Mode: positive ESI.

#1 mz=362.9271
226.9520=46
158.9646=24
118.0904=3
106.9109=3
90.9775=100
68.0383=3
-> Reads as inorganic or metal-containing ion. (p = 0.80). tR 920 s.

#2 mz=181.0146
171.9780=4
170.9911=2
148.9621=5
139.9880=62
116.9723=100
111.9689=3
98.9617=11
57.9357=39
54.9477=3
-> Reads as inorganic or metal-containing ion. (p = 0.80). tR 893 s.

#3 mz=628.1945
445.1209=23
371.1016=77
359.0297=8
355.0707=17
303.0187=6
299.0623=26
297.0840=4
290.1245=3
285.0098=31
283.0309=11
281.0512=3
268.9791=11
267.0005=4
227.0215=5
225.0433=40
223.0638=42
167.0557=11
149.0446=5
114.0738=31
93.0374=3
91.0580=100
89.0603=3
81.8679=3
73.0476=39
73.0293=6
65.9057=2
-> Reads as siloxane background ion. (p = 0.95). tR 895 s.

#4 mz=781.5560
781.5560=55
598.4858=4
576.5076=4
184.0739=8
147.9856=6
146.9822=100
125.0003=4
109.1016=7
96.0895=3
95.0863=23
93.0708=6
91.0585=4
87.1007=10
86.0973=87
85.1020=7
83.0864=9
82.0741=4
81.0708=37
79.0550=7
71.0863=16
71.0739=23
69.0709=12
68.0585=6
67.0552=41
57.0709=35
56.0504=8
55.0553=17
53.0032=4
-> Likely the lipid PC 34:2 (C42H80NO8P, [M+Na]+). The selected precursor is its M+1 isotope peak. (p = 0.76). tR 911 s.

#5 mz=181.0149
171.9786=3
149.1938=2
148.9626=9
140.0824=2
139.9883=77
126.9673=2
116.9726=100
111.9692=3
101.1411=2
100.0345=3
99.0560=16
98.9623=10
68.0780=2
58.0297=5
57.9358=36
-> Reads as inorganic or metal-containing ion. (p = 0.80). tR 919 s.

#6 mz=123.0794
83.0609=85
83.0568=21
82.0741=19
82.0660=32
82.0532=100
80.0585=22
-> Low-mass fragments fit 83.0609 C4H7N2+, 82.0660 C5H8N+. tR 888 s.

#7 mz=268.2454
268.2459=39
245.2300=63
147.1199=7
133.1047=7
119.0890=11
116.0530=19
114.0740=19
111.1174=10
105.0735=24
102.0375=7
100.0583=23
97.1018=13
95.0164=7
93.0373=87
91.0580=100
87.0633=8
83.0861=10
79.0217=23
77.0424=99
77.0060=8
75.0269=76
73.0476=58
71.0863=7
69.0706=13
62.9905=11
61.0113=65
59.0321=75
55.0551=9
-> Low-mass fragments fit 55.0551 C4H7+. tR 882 s.

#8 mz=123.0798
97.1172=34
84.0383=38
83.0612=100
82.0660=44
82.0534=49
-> Ion formula probably C8H11O+. tR 917 s.

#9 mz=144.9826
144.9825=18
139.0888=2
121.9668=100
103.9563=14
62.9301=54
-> Reads as inorganic or metal-containing ion. (p = 0.80). tR 916 s.

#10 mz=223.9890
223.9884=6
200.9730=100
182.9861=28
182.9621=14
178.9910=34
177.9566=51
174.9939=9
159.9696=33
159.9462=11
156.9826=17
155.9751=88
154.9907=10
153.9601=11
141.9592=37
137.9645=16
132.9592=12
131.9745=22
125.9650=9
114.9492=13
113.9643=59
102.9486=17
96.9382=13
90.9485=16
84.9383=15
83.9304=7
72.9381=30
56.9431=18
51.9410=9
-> Reads as inorganic or metal-containing ion. (p = 0.80). tR 911 s.

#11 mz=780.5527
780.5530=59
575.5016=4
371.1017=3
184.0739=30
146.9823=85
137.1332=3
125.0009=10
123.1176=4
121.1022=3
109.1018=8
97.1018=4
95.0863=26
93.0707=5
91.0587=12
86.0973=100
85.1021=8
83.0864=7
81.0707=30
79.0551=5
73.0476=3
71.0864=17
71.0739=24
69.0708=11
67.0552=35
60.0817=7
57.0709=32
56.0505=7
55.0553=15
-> Likely formula C42H80NO8P ([M+Na]+, ion C42H80NNaO8P+). Likely class: Glycerophospholipids. (p = 0.88). tR 904 s.
Assigned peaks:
- 55.0553: C4H7+
- 56.0505: C3H6N+
- 57.0709: C4H9+
- 60.0817: C3H10N+
- 67.0552: C5H7+
- 69.0708: C5H9+
- 71.0864: C5H11+
- 79.0551: C6H7+
- 81.0707: C6H9+
- 83.0864: C6H11+
- 85.1021: C6H13+
- 86.0973: C5H12N+
- 93.0707: C7H9+
- 95.0863: C7H11+
- 109.1018: C8H13+
- 123.1176: C9H15+
- 146.9823: C2H5NaO4P+
- 780.5530: C42H80NNaO8P+ precursor

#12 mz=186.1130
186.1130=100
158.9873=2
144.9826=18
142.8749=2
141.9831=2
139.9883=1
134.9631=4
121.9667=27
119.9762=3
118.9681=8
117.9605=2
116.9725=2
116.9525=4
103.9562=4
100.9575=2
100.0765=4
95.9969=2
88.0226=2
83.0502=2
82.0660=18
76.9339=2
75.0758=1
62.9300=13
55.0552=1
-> Reads as inorganic or metal-containing ion. A better scan would help confirm this. (p = 0.70). tR 907 s.

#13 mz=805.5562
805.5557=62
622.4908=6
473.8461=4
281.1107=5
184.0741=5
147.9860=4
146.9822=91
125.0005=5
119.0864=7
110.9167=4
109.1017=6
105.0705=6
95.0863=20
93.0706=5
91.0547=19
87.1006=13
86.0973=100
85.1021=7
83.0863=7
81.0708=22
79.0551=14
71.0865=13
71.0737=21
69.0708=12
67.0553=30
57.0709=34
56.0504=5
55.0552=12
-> A weak lead: PC 36:4, C44H80NO8P, [M+Na]+. The selected precursor is its M+1 isotope peak. (p = 0.53). tR 911 s.

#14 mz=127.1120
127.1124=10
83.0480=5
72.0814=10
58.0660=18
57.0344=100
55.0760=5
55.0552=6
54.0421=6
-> Likely formula C8H14O ([M+H]+, ion C8H15O+). A better scan would help confirm this. (p = 0.78). tR 892 s.
Assigned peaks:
- 55.0552: C4H7+ loss of C4H8O
- 57.0344: C3H5O+ loss of C5H10
- 127.1124: C8H15O+ precursor
Structure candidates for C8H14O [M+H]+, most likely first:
- 2-ethyl-2-hexenal, CCCC=C(C=O)CC 21%
- 2-methyl-3-prop-1-ynoxybutane, CC#COC(C)C(C)C 3%
- none of these 76%

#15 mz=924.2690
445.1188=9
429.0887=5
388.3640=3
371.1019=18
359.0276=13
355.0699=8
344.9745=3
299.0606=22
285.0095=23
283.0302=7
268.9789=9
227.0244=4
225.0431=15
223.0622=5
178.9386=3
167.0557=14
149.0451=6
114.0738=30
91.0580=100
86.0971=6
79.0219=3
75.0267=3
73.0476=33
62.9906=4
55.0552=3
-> Reads as siloxane background ion. (p = 0.95). tR 884 s.

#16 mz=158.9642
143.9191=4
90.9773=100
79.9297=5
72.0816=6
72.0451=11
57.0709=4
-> Unknown. tR 890 s.

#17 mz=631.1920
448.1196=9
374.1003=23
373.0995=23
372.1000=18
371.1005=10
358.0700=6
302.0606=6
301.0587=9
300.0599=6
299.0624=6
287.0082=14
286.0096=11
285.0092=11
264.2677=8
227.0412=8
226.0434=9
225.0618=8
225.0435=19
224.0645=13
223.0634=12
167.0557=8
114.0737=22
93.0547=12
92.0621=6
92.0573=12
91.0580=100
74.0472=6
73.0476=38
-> Low-mass fragments fit 93.0547 C3H9O3+. tR 901 s.

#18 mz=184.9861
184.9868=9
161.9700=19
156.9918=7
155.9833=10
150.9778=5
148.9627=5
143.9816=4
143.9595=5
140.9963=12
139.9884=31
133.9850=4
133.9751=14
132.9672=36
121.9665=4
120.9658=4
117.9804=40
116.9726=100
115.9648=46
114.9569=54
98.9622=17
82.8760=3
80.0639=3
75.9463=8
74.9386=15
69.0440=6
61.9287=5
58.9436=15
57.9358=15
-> Reads as inorganic or metal-containing ion. (p = 0.80). tR 912 s.

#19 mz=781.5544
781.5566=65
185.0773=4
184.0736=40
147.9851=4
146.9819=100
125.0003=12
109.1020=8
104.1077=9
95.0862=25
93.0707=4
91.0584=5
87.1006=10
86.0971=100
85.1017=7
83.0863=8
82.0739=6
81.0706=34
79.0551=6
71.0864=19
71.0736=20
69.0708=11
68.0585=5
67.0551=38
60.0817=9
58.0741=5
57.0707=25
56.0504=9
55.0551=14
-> A weak lead: PC 34:2, C42H80NO8P, [M+Na]+. The selected precursor is its M+1 isotope peak. (p = 0.59). tR 886 s.

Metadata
Source: Mus musculus domesticus
Acquired on: Q Exactive
Material: serum
Project: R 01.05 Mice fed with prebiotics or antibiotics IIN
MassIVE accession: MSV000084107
